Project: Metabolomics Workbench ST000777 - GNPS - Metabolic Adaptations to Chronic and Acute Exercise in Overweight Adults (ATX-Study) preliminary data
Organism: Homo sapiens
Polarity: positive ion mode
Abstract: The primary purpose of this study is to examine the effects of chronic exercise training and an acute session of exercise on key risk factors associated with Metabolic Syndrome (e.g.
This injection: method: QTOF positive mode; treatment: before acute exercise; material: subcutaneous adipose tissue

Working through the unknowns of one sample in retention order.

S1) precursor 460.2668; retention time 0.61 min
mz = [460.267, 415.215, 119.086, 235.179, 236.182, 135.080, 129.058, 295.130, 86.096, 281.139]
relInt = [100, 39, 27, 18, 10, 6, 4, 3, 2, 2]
ann = ["precursor", "C24H31O6+ loss of C2H7N", "C9H11+", "", "", "C9H11O+", "", "", "C5H12N+", "C15H21O5+"]
Annotation: Tentative composition C26H38NO6+.

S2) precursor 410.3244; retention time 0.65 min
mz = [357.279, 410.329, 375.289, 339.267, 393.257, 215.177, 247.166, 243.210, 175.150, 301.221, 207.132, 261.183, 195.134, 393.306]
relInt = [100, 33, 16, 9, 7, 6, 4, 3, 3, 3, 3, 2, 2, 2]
ann = ["C24H37O2+ loss of 2 H2O + NH3", "precursor", "C24H39O3+ loss of H2O + NH3", "C24H35O+ loss of H9NO3", "", "", "", "", "", "", "", "", "", ""]
Annotation: The ion is C24H44NO4+. Likely class: Steroids and steroid derivatives. This scan alone may not settle the call.
Chance of each structure for C24H40O4 [M+NH4]+: Hyodeoxycholic acid, CC(CCC(=O)O)C1CCC2C3CC(O)C4CC(O)CCC4(C)C3CCC12C 0.10; ChenoDeoxyCholic acid, CC(CCC(=O)O)C1CCC2C3C(O)CC4CC(O)CCC4(C)C3CCC12C 0.03; something else 0.87

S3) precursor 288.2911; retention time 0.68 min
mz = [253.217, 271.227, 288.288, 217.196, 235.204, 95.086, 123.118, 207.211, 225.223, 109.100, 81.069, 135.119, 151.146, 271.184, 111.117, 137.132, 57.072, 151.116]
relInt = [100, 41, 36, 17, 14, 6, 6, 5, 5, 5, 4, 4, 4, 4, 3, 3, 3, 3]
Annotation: Tentative composition C17H38NO2+. Some main peaks are unassigned, so the spectrum may be mixed.

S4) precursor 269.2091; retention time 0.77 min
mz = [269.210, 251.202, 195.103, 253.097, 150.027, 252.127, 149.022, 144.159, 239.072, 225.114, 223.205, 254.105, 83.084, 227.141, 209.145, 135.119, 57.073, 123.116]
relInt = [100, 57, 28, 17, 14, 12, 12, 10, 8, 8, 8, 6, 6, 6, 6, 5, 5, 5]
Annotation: Tentative composition C16H29O3+. The call may need more than this one scan.

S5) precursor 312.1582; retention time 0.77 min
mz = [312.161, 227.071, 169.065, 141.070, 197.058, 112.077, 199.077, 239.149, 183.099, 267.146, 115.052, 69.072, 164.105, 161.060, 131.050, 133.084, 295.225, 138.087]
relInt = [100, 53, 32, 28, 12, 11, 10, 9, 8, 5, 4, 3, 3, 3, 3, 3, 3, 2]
ann = ["precursor", "C14H11O3+ (piece *C(=O)C=CC=CC=Cc1ccc2c(c1)OCO2)", "C12H9O+", "C11H9+", "", "C6H10NO+ (piece *C(=O)N1CCCCC1)", "C13H11O2+ (piece *C=CC=CC=Cc1ccc2c(c1)OCO2)", "", "", "", "", "", "", "C10H9O2+", "C9H7O+", "", "", ""]
Annotation: Likely Piperettine, O=C(C=CC=CC=Cc1ccc2c(c1)OCO2)N1CCCCC1 (C19H21NO3, [M+H]+). Likely class: Benzodioxoles.
Chance of each structure for C19H21NO3 [M+H]+: Piperettine, O=C(C=CC=CC=Cc1ccc2c(c1)OCO2)N1CCCCC1 0.70; something else 0.30

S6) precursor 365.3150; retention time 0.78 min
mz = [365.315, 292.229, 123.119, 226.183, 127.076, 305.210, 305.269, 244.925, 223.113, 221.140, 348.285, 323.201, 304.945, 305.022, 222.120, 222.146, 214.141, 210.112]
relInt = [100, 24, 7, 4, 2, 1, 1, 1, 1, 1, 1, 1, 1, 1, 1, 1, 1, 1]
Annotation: Tentative formulas, best first: C22H41N2O2+ (38% of fragment height). The first would be C22H40N2O2 as [M+H]+. Assuming C22H41N2O2+: fragments: 292.229 C18H30NO2+, 127.076 C7H11O2+.

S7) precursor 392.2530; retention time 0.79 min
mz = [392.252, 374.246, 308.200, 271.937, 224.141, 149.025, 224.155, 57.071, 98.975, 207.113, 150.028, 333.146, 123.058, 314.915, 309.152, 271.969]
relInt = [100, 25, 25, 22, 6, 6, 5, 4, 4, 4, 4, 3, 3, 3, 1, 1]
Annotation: Ion C21H34N3O4+, likely [M+H]+ of C21H33N3O4; structure open.

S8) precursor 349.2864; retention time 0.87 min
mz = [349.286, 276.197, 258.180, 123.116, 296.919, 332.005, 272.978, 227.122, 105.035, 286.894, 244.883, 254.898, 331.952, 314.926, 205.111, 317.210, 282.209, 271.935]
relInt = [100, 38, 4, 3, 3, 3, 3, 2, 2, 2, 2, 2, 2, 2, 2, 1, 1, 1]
ann = ["precursor", "C17H26NO2+ loss of C4H11N", "", "", "", "", "", "", "C7H5O+", "", "", "", "", "", "", "", "", ""]
Annotation: Tentative composition C21H37N2O2+. This scan alone may not settle the call.
Chance of each structure for C21H36N2O2 [M+H]+: CCCCCCC=CC1CC(=O)N(C2CC(C)(C)NC(C)(C)C2)C1=O 0.07; CC1(C)CC(NC(=O)CC23CC4CC(CC(O)(C4)C2)C3)CC(C)(C)N1 (in silico) 0.05; something else 0.88

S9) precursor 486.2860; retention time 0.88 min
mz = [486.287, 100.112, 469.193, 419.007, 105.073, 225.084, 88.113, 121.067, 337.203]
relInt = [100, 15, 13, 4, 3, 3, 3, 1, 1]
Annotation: By mass alone: 100.112 C6H14N+, 88.113 C5H14N+.

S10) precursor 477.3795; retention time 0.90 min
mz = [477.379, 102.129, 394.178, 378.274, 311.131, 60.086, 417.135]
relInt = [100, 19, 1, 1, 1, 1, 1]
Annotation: Tentative formulas, best first: C27H49N4O3+ (58% of fragment height). By mass alone: 102.129 C6H16N+.

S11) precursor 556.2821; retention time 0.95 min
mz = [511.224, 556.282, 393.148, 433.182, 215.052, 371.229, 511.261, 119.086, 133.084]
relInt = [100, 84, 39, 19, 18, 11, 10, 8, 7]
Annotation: Mass differences fit CH3NO to 511.261, C2H7N to 511.224. By mass alone: 119.086 C9H11+.

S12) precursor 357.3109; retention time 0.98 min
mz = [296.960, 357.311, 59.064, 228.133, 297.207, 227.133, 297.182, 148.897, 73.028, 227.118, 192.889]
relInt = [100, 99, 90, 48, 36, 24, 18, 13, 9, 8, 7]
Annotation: The ion is C20H41N2O3+. Another ion of the same compound would help confirm this.

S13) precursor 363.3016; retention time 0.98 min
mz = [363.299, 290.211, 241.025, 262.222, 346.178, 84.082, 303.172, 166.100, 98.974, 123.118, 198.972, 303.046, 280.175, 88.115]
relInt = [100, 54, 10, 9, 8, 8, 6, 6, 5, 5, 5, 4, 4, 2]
ann = ["precursor", "C18H28NO2+ loss of C4H11N", "", "", "", "C5H10N+", "", "", "", "C9H15+", "", "", "", ""]
Annotation: Ion C22H39N2O2+, likely [M+H]+ of C22H38N2O2; structure open. This scan alone may not settle the call.

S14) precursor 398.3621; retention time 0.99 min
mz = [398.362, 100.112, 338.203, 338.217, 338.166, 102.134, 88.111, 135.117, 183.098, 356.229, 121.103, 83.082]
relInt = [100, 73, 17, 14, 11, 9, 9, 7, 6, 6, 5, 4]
ann = ["precursor", "C6H14N+", "", "", "", "", "C5H14N+", "C10H15+", "", "", "", ""]
Annotation: Tentative composition C24H48NO3+.

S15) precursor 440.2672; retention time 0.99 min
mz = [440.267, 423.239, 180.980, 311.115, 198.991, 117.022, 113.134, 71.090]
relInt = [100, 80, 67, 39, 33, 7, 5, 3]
ann = ["precursor", "C20H39O7S+ loss of NH3", "C4H5O6S+", "C12H23O7S+", "C4H7O7S+", "", "C8H17+ (piece *CC(CC)CCCC)", ""]
Annotation: Likely Docusate, CCCCC(CC)COC(=O)CC(C(=O)OCC(CC)CCCC)S(=O)(=O)O (C20H38O7S, [M+NH4]+).
Chance of each structure for C20H38O7S [M+NH4]+: Docusate, CCCCC(CC)COC(=O)CC(C(=O)OCC(CC)CCCC)S(=O)(=O)O 0.77; 1,4-dioctoxy-1,4-dioxobutane-2-sulfonic acid, CCCCCCCCOC(=O)CC(C(=O)OCCCCCCCC)S(=O)(=O)O 0.04; something else 0.19

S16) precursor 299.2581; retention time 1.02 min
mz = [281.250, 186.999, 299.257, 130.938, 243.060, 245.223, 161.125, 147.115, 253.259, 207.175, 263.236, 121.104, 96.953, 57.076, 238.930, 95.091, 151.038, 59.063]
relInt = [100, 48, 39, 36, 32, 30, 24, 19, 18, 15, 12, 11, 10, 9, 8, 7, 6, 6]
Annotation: The ion is C18H35O3+. This scan alone may not settle the call.

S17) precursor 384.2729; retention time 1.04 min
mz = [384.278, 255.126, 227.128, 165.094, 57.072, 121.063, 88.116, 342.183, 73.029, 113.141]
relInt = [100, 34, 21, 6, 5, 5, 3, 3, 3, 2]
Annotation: Tentative composition C21H38NO5+. This scan alone may not settle the call.

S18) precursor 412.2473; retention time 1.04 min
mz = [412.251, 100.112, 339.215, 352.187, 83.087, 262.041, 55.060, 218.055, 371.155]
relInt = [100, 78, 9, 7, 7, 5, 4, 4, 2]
ann = ["precursor", "C6H14N+", "", "", "", "", "", "", ""]
Annotation: Tentative composition C25H34NO4+. This scan alone may not settle the call.

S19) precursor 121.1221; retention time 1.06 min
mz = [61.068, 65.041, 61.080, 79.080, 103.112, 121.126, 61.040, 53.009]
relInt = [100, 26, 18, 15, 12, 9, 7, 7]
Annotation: Tentative composition C6H17O2+. Some main peaks are unassigned, so the spectrum may be mixed.

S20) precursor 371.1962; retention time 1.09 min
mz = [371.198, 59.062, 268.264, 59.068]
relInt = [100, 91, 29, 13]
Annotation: The ion is C21H27N2O4+. Another ion of the same compound would help confirm this.

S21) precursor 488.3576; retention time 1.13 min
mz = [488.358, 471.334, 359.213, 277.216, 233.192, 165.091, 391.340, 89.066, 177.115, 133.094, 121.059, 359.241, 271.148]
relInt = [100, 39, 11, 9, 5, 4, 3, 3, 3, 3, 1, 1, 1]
ann = ["precursor", "C26H47O7+ loss of NH3", "", "", "C16H25O+", "C10H13O2+", "C22H47O5+ loss of C4H3NO2", "", "", "", "", "", ""]
Annotation: Tentatively CC(C)(C)CC(C)(C)c1ccc(OCCOCCOCCOCCOCCOCCO)cc1 or a related isomer (C26H46O7, [M+NH4]+).
Chance of each structure for C26H46O7 [M+NH4]+: CC(C)(C)CC(C)(C)c1ccc(OCCOCCOCCOCCOCCOCCO)cc1 0.45; something else 0.55

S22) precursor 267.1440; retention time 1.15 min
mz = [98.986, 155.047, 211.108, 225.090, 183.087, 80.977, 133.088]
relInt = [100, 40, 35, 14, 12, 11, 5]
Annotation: Tentative composition C11H23O7+. Another ion of the same compound would help confirm this. Some main peaks are unassigned, so the spectrum may be mixed.

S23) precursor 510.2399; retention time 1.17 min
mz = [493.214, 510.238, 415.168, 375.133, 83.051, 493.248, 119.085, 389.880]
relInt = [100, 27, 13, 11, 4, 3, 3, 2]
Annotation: Tentative formulas, best first: C28H36N3O4S+ (79% of fragment height); C31H32N3O4+ (79% of fragment height). Mass differences fit NH3 to 493.214.

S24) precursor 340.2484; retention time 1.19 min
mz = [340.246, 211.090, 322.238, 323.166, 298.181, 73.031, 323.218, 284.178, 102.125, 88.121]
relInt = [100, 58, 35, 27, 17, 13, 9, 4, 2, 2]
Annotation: Tentative composition C19H34NO4+.

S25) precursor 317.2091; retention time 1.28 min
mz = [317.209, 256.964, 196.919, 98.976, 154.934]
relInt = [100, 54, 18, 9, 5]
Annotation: The ion is C18H30NaO3+. Another ion of the same compound would help confirm this.
